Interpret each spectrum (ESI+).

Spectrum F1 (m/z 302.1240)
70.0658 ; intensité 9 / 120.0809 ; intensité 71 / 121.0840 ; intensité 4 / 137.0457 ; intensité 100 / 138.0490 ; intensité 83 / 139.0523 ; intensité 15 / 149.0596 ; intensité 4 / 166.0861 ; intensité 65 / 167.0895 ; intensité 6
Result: Low-mass fragments fit 120.0809 C8H10N+, 70.0658 C4H8N+. Elutes at 5.2 min. Energy setting: 30.

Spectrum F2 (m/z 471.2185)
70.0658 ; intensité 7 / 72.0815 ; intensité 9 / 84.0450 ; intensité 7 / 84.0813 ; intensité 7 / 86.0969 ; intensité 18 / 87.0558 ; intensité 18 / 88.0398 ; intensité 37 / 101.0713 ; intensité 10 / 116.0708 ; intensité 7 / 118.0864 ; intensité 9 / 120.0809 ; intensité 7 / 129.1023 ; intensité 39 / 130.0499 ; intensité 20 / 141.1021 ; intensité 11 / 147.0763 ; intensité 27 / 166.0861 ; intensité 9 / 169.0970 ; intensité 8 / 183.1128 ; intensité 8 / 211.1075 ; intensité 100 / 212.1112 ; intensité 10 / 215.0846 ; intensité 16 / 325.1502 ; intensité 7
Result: Low-mass fragments fit 147.0763 C5H11N2O3+, 130.0499 C5H8NO3+, 120.0809 C8H10N+, 118.0864 C5H12NO2+, 116.0708 C5H10NO2+, 101.0713 C4H9N2O+, 88.0398 C3H6NO2+, 87.0558 C3H7N2O+, 86.0969 C5H12N+, 84.0813 C5H10N+, 84.0450 C4H6NO+, 72.0815 C4H10N+, 70.0658 C4H8N+. Elutes at 5.1 min. Energy setting: 30.

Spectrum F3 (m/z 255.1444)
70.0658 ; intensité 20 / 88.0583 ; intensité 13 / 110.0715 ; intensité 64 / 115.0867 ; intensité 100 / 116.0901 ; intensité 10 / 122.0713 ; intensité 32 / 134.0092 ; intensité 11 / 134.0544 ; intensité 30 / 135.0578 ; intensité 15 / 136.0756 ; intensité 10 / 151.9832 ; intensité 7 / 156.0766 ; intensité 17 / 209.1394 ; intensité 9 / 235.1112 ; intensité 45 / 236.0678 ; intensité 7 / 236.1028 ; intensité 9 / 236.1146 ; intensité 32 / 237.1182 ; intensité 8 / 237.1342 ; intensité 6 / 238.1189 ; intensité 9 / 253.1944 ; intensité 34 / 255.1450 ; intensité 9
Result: Ion formula probably C11H19N4O3+. Elutes at 5.1 min. Energy setting: 30.
Peaks: m/z 70.0658 C4H8N+ loss of C7H11N3O3 | m/z 110.0715 C5H8N3+ loss of C6H11NO3 | m/z 115.0867 C5H11N2O+ loss of C6H8N2O2 | m/z 122.0713 C6H8N3+ loss of C5H11NO3 | m/z 136.0756 C8H10NO+ loss of C3H9N3O2 | m/z 156.0766 C6H10N3O2+ loss of C5H9NO | m/z 209.1394 C10H17N4O+ loss of CH2O2 | m/z 237.1342 C11H17N4O2+ loss of H2O | m/z 238.1189 C11H16N3O3+ loss of NH3 | m/z 255.1450 C11H19N4O3+ (precursor)

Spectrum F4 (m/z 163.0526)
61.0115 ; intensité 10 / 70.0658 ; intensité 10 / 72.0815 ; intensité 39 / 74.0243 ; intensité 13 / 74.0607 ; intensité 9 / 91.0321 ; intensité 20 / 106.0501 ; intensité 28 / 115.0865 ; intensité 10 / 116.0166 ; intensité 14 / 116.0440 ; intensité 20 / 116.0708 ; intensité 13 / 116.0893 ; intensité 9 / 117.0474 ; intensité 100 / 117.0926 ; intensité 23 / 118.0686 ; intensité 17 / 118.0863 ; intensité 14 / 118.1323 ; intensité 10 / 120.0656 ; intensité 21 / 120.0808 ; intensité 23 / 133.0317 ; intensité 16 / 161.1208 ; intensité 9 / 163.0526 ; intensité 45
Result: Ion formula probably C5H11N2O2S+. The call may need more than this one scan. Elutes at 5.1 min. Energy setting: 30.
Structure candidates for C5H10N2O2S [M+H]+, most likely first: 0.10 2-amino-3-(2-iminoethylsulfanyl)propanoic acid, N=CCSCC(N)C(=O)O | 0.03 NCC1NC(C(=O)O)CS1 (in silico) | 0.87 none of these
Peaks: m/z 61.0115 C2H5S+ loss of C3H6N2O2 | m/z 70.0658 C4H8N+ loss of CH3NO2S | m/z 72.0815 C4H10N+ loss of CHNO2S | m/z 74.0243 C2H4NO2+ loss of C3H7NS | m/z 74.0607 C3H8NO+ loss of C2H3NOS | m/z 91.0321 C2H7N2S+ loss of C3H4O2 | m/z 115.0865 C5H11N2O+ loss of OS | m/z 116.0166 C4H6NOS+ loss of CH5NO | m/z 116.0708 C5H10NO2+ loss of HNS | m/z 117.0474 C4H9N2S+ loss of CH2O2 | m/z 163.0526 C5H11N2O2S+ (precursor)

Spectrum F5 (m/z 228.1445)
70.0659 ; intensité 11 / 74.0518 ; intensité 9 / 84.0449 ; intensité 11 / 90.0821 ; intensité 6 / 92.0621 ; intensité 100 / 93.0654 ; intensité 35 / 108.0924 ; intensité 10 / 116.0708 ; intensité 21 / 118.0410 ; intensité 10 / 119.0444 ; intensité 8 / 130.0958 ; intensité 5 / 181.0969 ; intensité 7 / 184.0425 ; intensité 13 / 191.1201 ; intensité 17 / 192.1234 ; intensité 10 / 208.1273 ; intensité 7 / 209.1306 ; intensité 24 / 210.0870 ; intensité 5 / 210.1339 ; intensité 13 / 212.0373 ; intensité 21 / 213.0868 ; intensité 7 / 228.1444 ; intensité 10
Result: Precursor loses H2O to 210.1339. Elutes at 5.1 min. Energy setting: 30.

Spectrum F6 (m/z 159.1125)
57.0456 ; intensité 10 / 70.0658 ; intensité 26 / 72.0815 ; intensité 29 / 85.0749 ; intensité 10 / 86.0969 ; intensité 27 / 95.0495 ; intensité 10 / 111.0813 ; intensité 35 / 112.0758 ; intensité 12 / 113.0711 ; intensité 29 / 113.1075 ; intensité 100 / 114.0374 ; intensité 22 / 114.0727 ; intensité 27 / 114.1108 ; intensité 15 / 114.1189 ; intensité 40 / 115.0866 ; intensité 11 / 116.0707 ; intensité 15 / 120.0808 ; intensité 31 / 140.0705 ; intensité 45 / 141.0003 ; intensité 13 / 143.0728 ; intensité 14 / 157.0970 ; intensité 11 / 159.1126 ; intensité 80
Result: Likely formula C7H14N2O2 ([M+H]+, ion C7H15N2O2+). Elutes at 5.2 min. Energy setting: 30.

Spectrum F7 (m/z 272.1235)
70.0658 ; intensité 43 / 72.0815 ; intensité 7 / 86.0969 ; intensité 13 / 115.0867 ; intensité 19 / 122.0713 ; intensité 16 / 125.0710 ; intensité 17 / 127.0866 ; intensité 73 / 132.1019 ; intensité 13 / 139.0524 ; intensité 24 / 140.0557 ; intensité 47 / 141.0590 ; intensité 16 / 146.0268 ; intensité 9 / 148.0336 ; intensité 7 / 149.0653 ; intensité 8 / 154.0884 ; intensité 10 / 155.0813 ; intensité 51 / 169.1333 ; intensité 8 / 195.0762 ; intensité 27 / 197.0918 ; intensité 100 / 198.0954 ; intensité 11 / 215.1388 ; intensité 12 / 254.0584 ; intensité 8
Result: Ion formula probably C11H18N3O5+. Elutes at 5.1 min. Energy setting: 30.
Peaks: m/z 70.0658 C4H8N+ | m/z 72.0815 C4H10N+ | m/z 86.0969 C5H12N+ loss of C6H6N2O5 | m/z 115.0867 C5H11N2O+ loss of C6H7NO4 | m/z 122.0713 C6H8N3+ loss of C5H10O5 | m/z 125.0710 C6H9N2O+ loss of C5H9NO4 | m/z 127.0866 C6H11N2O+ loss of C5H7NO4 | m/z 132.1019 C6H14NO2+ loss of C5H4N2O3 | m/z 140.0557 C3H10NO5+ loss of C8H8N2 | m/z 155.0813 C7H11N2O2+ loss of C4H7NO3 | m/z 169.1333 C9H17N2O+ loss of C2HNO4 | m/z 195.0762 C9H11N2O3+ loss of C2H7NO2 | m/z 197.0918 C9H13N2O3+ loss of C2H5NO2

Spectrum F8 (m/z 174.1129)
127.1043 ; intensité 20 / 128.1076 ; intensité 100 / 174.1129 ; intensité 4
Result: Precursor loses CH2O2 to 128.1076. Low-mass fragments fit 128.1076 C7H14NO+. Elutes at 5.1 min. Energy setting: 30.

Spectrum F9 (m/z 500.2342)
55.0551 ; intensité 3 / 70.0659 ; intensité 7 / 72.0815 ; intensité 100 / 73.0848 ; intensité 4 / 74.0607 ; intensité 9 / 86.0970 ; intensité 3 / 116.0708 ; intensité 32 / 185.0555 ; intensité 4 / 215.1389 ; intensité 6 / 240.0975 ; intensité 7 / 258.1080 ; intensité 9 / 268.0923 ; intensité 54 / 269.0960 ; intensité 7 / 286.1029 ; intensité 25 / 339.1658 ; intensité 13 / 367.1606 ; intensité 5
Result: Ion formula probably C21H34N5O9+. Elutes at 5.1 min. Energy setting: 30.
Peaks: m/z 70.0659 C4H8N+ | m/z 72.0815 C4H10N+ | m/z 74.0607 C3H8NO+ | m/z 116.0708 C5H10NO2+ | m/z 185.0555 C7H9N2O4+ | m/z 215.1389 C10H19N2O3+ | m/z 240.0975 C10H14N3O4+ | m/z 258.1080 C10H16N3O5+ | m/z 268.0923 C11H14N3O5+ | m/z 286.1029 C11H16N3O6+ | m/z 367.1606 C16H23N4O6+ loss of C5H11NO3

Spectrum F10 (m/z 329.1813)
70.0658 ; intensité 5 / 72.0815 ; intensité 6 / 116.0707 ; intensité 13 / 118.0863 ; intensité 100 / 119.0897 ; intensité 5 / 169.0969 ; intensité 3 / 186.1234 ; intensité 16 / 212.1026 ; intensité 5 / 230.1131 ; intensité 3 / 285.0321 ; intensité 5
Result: Tentatively Asn-Val-Pro, CC(C)C(NC(=O)C(N)CC(N)=O)C(=O)N1CCCC1C(=O)O or a related isomer (C14H24N4O5, [M+H]+). Class: Carboxylic acids and derivatives. A better scan would help confirm this. Elutes at 5.2 min. Energy setting: 30.
Structure candidates for C14H24N4O5 [M+H]+, most likely first: 0.56 Asn-Val-Pro, CC(C)C(NC(=O)C(N)CC(N)=O)C(=O)N1CCCC1C(=O)O | 0.44 none of these
Peaks: m/z 70.0658 C4H8N+ | m/z 72.0815 C4H10N+ | m/z 116.0707 C5H10NO2+ | m/z 118.0863 C5H12NO2+ | m/z 186.1234 C8H16N3O2+ loss of C6H9NO3 | m/z 212.1026 C9H14N3O3+ loss of C5H11NO2

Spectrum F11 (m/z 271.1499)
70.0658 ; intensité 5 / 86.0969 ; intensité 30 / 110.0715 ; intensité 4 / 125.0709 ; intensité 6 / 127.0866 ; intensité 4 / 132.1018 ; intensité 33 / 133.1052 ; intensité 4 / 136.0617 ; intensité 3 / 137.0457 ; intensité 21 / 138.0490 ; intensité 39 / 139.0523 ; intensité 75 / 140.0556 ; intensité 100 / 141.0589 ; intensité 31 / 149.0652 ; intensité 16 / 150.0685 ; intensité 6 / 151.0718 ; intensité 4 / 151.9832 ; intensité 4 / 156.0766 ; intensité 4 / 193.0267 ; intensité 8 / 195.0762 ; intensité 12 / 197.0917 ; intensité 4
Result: Low-mass fragments fit 86.0969 C5H12N+, 70.0658 C4H8N+. Elutes at 5.2 min. Energy setting: 30.

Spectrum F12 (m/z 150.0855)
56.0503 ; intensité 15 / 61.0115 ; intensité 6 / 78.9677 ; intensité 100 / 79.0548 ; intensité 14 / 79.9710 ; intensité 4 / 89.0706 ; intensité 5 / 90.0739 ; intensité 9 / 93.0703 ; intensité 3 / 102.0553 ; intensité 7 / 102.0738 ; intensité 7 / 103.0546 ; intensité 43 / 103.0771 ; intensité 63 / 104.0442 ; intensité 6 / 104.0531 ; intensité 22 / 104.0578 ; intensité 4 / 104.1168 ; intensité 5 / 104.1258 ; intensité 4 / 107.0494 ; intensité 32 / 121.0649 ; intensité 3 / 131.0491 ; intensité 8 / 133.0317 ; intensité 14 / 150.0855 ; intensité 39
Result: Unknown. The spectrum may be mixed. Elutes at 5.1 min. Energy setting: 30.

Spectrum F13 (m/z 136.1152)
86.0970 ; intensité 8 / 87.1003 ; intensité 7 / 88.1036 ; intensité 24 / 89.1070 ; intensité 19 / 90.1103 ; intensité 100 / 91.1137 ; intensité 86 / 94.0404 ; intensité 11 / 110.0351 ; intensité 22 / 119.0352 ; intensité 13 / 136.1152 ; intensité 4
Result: Precursor loses CH2O2 to 90.1103. Elutes at 5.2 min. Energy setting: 30.

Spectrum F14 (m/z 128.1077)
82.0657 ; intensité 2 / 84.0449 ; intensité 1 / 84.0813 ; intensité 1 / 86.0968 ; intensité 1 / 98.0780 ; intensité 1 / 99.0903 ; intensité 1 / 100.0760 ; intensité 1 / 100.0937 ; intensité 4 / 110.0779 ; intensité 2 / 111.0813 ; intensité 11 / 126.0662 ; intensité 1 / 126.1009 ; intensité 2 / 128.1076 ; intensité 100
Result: Ion formula probably C7H14NO+. Elutes at 5.2 min. Energy setting: 30.
Peaks: m/z 82.0657 C5H8N+ loss of C2H6O | m/z 84.0449 C4H6NO+ loss of C3H8 | m/z 84.0813 C5H10N+ loss of C2H4O | m/z 86.0968 C5H12N+ loss of C2H2O | m/z 100.0760 C5H10NO+ loss of C2H4 | m/z 111.0813 C7H11O+ loss of NH3 | m/z 128.1076 C7H14NO+ (precursor)

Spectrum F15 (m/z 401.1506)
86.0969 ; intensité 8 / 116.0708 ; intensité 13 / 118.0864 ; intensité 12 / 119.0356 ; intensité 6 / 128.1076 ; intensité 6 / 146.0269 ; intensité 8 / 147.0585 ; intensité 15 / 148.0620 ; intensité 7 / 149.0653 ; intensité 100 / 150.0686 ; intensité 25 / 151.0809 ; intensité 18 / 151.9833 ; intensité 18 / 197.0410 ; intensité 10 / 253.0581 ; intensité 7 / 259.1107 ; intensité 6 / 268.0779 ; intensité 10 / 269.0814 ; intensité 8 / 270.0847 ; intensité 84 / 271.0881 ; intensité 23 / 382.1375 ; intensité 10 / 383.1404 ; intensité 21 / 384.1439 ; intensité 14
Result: Precursor loses H2O to 383.1404. Low-mass fragments fit 128.1076 C7H14NO+, 118.0864 C5H12NO2+, 116.0708 C5H10NO2+, 86.0969 C5H12N+. Elutes at 5.2 min. Energy setting: 30.

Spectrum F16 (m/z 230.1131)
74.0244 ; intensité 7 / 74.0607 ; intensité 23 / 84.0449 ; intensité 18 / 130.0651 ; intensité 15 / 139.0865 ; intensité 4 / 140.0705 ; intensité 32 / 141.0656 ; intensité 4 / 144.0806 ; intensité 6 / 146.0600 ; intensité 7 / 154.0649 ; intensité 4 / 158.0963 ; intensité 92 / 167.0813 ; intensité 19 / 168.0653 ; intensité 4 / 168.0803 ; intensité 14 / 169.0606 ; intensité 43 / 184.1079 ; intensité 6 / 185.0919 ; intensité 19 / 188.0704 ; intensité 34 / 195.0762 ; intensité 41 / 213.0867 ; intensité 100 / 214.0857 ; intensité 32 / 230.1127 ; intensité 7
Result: Ion formula probably C9H16N3O4+. Elutes at 5.2 min. Energy setting: 30.
Peaks: m/z 74.0244 C2H4NO2+ loss of C7H12N2O2 | m/z 74.0607 C3H8NO+ loss of C6H8N2O3 | m/z 84.0449 C4H6NO+ loss of C5H10N2O3 | m/z 139.0865 C7H11N2O+ loss of C2H5NO3 | m/z 140.0705 C7H10NO2+ loss of C2H6N2O2 | m/z 141.0656 C6H9N2O2+ loss of C3H7NO2 | m/z 167.0813 C8H11N2O2+ loss of CH5NO2 | m/z 168.0653 C8H10NO3+ loss of CH6N2O | m/z 169.0606 C7H9N2O3+ loss of C2H7NO | m/z 184.1079 C8H14N3O2+ loss of CH2O2 | m/z 185.0919 C8H13N2O3+ loss of CH3NO | m/z 195.0762 C9H11N2O3+ loss of H2O + NH3 | m/z 213.0867 C9H13N2O4+ loss of NH3 | m/z 230.1127 C9H16N3O4+ (precursor)

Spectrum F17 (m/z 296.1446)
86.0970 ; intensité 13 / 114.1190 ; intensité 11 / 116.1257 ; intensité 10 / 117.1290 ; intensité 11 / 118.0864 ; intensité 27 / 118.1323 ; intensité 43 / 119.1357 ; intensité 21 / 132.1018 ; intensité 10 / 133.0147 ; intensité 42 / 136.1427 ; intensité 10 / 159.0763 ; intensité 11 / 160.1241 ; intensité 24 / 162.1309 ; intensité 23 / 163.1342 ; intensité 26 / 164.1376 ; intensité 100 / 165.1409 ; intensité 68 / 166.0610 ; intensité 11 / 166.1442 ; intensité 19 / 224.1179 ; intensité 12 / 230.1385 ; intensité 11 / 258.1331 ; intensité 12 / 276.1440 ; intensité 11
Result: Low-mass fragments fit 159.0763 C6H11N2O3+, 118.0864 C5H12NO2+, 86.0970 C5H12N+. Elutes at 5.1 min. Energy setting: 30.

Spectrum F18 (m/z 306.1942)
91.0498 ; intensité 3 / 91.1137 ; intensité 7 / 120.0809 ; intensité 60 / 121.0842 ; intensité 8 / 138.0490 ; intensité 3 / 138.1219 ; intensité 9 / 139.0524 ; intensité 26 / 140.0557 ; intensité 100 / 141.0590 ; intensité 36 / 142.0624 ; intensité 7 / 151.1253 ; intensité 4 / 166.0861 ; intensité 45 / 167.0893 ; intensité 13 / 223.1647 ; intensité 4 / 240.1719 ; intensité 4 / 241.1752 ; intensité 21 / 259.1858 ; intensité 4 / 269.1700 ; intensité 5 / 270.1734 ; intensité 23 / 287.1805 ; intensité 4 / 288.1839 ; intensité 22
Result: Precursor loses H2O to 288.1839, 2 H2O to 270.1734. Low-mass fragments fit 120.0809 C8H10N+. Elutes at 5.2 min. Energy setting: 30.

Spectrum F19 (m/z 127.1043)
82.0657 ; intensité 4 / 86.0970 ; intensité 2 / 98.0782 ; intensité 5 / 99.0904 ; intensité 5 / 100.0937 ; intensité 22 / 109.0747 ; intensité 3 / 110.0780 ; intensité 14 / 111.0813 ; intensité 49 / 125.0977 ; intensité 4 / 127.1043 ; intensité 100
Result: Precursor loses NH3 to 110.0780, HCN to 100.0937. Elutes at 5.2 min. Energy setting: 30.

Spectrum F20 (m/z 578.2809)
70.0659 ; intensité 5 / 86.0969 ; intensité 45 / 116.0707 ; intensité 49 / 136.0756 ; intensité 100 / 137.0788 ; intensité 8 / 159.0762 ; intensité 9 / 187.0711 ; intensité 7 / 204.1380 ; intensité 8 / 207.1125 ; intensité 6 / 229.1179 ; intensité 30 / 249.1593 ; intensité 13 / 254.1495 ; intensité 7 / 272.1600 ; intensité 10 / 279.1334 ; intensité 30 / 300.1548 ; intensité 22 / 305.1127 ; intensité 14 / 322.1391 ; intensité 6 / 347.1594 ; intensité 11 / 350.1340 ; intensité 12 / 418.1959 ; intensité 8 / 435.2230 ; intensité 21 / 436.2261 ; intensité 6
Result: Tentatively CC(C)CC(NC(=O)C(CC(=O)O)NC(=O)C(N)Cc1ccc(O)cc1)C(=O)NC(C)C(=O)N1CCCC1C(=O)O or a related isomer (C27H39N5O9, [M+H]+). Class: Polypeptides. Elutes at 5.1 min. Energy setting: 30.
Peaks: m/z 70.0659 C4H8N+ | m/z 86.0969 C5H12N+ | m/z 116.0707 C5H10NO2+ | m/z 136.0756 C8H10NO+ | m/z 159.0762 C6H11N2O3+ | m/z 187.0711 C7H11N2O4+ | m/z 204.1380 C13H18NO+ | m/z 207.1125 C11H15N2O2+ | m/z 229.1179 C10H17N2O4+ | m/z 249.1593 C14H21N2O2+ | m/z 254.1495 C12H20N3O3+ | m/z 272.1600 C12H22N3O4+ | m/z 279.1334 C14H19N2O4+ | m/z 300.1548 C13H22N3O5+ | m/z 305.1127 C15H17N2O5+ | m/z 322.1391 C15H20N3O5+ | m/z 350.1340 C16H20N3O6+ | m/z 435.2230 C21H31N4O6+ loss of C6H9NO3

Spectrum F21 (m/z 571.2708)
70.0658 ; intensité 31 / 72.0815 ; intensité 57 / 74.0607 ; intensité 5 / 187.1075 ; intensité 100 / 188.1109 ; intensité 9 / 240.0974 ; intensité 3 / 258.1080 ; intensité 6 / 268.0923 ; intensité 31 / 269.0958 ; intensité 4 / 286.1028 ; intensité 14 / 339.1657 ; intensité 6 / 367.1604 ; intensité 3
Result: Ion formula probably C24H39N6O10+. Elutes at 5.1 min. Energy setting: 30.
Peaks: m/z 70.0658 C4H8N+ | m/z 72.0815 C4H10N+ | m/z 74.0607 C3H8NO+ | m/z 187.1075 C8H15N2O3+ | m/z 258.1080 C10H16N3O5+ | m/z 268.0923 C11H14N3O5+ | m/z 286.1028 C11H16N3O6+

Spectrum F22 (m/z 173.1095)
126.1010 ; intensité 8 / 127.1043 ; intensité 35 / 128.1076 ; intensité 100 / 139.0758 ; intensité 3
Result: Precursor loses CH2O2 to 127.1043. Elutes at 5.2 min. Energy setting: 30.

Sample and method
Species: Mus musculus gut microbiota
MS platform: Thermo Q Exactive Orbitrap
Study design: Fecal microbiota from mice were cultured anaerobically with 13C-labelled inulin or 13C-cellulose to trace fiber-derived metabolites. The design pairs each mouse sample across the two fibers, and the culture medium was analysed by stable isotope-resolved metabolomics.
Material: culture medium of fecal microbiota
Method: HILIC positive mode
Time: 24 h
Treatment: 13C-inulin
Dose: 4 g/L
Title: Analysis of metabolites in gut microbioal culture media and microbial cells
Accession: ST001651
